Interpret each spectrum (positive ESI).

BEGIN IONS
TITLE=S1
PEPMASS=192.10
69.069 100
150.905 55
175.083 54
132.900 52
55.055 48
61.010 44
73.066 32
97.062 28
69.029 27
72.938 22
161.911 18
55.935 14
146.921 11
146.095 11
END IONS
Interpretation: Likely inorganic or metal-containing ion. A better scan would help confirm this. Estimated probability 0.78. Eluted at 4.8 min.

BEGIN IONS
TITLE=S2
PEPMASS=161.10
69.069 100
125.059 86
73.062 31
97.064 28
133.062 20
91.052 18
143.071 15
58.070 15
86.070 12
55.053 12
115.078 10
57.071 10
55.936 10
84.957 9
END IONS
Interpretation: Likely inorganic or metal-containing ion. A better scan would help confirm this. Estimated probability 0.78. Eluted at 4.8 min.

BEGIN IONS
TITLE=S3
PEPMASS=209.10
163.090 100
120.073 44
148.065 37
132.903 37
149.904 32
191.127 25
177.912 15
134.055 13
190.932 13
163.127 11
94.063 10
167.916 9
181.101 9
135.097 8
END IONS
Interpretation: Likely inorganic or metal-containing ion. A better scan would help confirm this. Estimated probability 0.78. Eluted at 4.8 min.

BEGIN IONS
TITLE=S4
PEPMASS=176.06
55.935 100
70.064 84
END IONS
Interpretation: Likely inorganic or metal-containing ion. A better scan would help confirm this. Estimated probability 0.78. Eluted at 4.8 min.

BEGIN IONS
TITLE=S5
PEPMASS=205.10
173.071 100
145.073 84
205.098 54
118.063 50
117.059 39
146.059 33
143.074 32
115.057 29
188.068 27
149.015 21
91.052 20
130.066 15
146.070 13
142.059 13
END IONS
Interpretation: Not annotated. Eluted at 4.9 min.

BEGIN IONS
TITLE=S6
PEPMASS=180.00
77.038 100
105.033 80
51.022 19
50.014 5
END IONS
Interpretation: Likely inorganic or metal-containing ion. A better scan would help confirm this. Estimated probability 0.78. Eluted at 4.9 min.

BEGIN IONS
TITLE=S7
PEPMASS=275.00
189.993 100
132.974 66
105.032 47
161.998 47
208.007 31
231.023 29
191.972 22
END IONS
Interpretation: Likely inorganic or metal-containing ion. A better scan would help confirm this. Estimated probability 0.78. Eluted at 4.9 min.

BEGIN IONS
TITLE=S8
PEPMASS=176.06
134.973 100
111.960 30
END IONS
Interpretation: Likely inorganic or metal-containing ion. A better scan would help confirm this. Estimated probability 0.78. Eluted at 4.9 min.

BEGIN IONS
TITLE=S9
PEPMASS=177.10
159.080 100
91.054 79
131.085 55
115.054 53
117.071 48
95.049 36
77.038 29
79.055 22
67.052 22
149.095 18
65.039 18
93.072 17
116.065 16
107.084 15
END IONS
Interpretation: Fragments with one fitting formula: 131.085 C10H11+, 95.049 C6H7O+, 65.039 C5H5+. Eluted at 4.9 min.

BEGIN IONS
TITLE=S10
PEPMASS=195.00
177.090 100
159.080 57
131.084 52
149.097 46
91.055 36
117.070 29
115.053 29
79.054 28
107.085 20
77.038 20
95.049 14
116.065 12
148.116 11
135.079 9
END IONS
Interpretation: No annotation. Eluted at 4.9 min.

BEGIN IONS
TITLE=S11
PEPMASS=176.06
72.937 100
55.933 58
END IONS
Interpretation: Likely inorganic or metal-containing ion. A better scan would help confirm this. Estimated probability 0.78. Eluted at 4.9 min.

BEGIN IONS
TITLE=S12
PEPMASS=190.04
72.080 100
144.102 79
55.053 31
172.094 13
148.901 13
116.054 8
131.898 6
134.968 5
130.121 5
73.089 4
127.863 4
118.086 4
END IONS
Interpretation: Likely inorganic or metal-containing ion. A better scan would help confirm this. Estimated probability 0.78. Eluted at 4.9 min.

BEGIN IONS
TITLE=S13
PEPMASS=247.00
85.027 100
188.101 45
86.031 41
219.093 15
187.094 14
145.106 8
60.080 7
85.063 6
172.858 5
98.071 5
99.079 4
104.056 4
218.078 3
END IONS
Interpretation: Likely inorganic or metal-containing ion. A better scan would help confirm this. Estimated probability 0.78. The spectrum may be mixed. Eluted at 5.0 min.

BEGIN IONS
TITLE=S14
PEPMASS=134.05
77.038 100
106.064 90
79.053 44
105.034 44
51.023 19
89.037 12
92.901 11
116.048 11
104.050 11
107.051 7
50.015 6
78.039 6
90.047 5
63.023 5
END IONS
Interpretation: Likely inorganic or metal-containing ion. A better scan would help confirm this. Estimated probability 0.78. Eluted at 5.1 min.

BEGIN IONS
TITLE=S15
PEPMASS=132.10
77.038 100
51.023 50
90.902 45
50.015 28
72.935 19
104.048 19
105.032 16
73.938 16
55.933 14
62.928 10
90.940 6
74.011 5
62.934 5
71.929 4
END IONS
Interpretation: No annotation. Eluted at 5.1 min.

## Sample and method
Species: Mus musculus
Instrument: ABI Sciex 5600 TripleTOF
Preparation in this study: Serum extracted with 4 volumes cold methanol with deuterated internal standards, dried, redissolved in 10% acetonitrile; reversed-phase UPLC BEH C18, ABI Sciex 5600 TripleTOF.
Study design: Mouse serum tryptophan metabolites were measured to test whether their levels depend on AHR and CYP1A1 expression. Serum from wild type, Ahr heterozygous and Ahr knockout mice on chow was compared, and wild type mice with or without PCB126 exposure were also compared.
Material: serum
Treatment: none (chow diet)
Genotype: wild type
This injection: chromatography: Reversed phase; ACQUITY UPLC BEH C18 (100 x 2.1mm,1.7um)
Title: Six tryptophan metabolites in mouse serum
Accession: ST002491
